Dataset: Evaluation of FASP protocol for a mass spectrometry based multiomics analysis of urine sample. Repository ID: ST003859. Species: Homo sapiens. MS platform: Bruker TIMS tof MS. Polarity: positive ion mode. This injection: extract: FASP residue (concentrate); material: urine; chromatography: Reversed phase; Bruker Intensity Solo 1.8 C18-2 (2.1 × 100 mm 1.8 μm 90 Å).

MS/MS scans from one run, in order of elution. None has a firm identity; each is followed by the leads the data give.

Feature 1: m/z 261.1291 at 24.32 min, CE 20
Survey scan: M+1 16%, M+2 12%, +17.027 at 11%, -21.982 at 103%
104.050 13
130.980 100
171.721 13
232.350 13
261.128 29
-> Composition C10H22NaO6+; not identified further. Another ion of the same compound would help confirm this. Some main peaks are unassigned, so the spectrum may be mixed.

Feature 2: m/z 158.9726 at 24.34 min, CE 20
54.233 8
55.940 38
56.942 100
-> Reads as inorganic or metal-containing ion. This scan alone may not settle the call. Estimated probability 0.78.

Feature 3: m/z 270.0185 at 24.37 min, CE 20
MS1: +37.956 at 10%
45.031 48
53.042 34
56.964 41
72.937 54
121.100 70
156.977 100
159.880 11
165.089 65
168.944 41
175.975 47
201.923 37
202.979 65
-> Reads as inorganic or metal-containing ion. Estimated probability 0.65.

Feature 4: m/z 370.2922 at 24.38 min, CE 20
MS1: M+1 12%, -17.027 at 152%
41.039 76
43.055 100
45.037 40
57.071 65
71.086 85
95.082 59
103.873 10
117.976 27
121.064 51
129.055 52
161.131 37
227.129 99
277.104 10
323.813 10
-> Best ion formula, uncertain: C21H40NO4+. This scan alone may not settle the call. Estimated probability 0.84.
Fragment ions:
- 129.055 C6H9O3+
- 121.064 C8H9O+
- 71.086 C5H11+
- 43.055 C3H7+
- 41.039 C3H5+

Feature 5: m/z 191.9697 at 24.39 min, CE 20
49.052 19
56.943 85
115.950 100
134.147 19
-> Reads as inorganic or metal-containing ion. Estimated probability 0.65.

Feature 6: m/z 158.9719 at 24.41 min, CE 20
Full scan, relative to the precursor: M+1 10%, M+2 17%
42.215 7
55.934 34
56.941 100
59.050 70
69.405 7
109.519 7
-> Reads as inorganic or metal-containing ion. This scan alone may not settle the call. Estimated probability 0.68.

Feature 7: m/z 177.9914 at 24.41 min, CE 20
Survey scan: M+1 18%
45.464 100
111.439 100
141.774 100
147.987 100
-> Reads as inorganic or metal-containing ion. This scan alone may not settle the call. Estimated probability 0.78.

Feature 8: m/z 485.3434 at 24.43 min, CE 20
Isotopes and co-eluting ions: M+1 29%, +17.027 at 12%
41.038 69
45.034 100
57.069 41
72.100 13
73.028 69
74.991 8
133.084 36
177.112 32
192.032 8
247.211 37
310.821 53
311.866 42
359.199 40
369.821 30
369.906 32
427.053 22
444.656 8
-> Low-mass fragments fit 73.028 C3H5O2+, 41.038 C3H5+.

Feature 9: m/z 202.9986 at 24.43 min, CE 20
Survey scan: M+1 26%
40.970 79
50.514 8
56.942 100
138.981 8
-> Reads as inorganic or metal-containing ion. This scan alone may not settle the call. Estimated probability 0.78.

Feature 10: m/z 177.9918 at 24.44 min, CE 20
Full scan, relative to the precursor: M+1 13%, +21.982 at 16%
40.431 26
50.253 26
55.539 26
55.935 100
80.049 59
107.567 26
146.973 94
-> Reads as inorganic or metal-containing ion. This scan alone may not settle the call. Estimated probability 0.78.

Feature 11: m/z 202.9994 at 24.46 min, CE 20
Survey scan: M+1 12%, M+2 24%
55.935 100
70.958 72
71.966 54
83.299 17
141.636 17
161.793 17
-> Reads as inorganic or metal-containing ion. This scan alone may not settle the call. Estimated probability 0.78.

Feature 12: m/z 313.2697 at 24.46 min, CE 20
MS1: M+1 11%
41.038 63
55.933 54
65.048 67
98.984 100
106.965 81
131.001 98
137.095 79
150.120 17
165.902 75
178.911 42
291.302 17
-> Low-mass fragments fit 41.038 C3H5+.

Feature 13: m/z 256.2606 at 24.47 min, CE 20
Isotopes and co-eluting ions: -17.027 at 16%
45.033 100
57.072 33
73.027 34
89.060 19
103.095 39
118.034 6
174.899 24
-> Low-mass fragments fit 45.033 C2H5O+.

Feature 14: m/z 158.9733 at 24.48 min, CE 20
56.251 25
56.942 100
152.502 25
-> Reads as iron adduct ion (FeC4H7O3+). This scan alone may not settle the call. Estimated probability 0.90.

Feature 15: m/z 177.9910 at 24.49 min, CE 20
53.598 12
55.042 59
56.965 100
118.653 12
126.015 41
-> Reads as inorganic or metal-containing ion. This scan alone may not settle the call. Estimated probability 0.78.

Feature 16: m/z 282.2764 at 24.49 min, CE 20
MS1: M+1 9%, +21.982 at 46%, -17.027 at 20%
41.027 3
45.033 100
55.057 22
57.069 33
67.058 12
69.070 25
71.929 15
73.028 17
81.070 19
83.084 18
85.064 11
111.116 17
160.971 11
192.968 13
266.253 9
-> Low-mass fragments fit 111.116 C8H15+, 81.070 C6H9+, 73.028 C3H5O2+, 69.070 C5H9+, 57.069 C4H9+, 45.033 C2H5O+.

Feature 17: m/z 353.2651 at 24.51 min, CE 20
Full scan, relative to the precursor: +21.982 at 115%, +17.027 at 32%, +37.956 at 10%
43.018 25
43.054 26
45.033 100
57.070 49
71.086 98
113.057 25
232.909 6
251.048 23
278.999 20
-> Low-mass fragments fit 45.033 C2H5O+, 43.054 C3H7+, 43.018 C2H3O+.

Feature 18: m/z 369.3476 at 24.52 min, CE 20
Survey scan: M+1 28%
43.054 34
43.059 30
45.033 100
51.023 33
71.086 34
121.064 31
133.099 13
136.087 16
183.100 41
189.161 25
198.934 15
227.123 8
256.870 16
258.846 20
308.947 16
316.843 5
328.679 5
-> Low-mass fragments fit 71.086 C5H11+, 51.023 C4H3+, 45.033 C2H5O+, 43.054 C3H7+.

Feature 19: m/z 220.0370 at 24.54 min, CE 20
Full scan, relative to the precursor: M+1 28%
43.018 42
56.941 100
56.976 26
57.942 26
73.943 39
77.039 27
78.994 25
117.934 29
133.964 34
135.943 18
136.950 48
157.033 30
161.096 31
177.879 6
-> Reads as inorganic or metal-containing ion. Estimated probability 0.65.

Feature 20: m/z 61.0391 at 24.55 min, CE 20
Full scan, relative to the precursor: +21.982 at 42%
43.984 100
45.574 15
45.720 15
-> Best ion formula, uncertain: CH5N2O+. This scan alone may not settle the call. Some main peaks are unassigned, so the spectrum may be mixed.

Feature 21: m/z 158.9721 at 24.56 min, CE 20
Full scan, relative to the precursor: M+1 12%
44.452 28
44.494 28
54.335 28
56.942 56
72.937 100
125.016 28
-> Reads as inorganic or metal-containing ion. Estimated probability 0.80.

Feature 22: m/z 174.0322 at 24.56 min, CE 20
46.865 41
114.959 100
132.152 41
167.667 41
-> Reads as inorganic or metal-containing ion. This scan alone may not settle the call. Estimated probability 0.72.
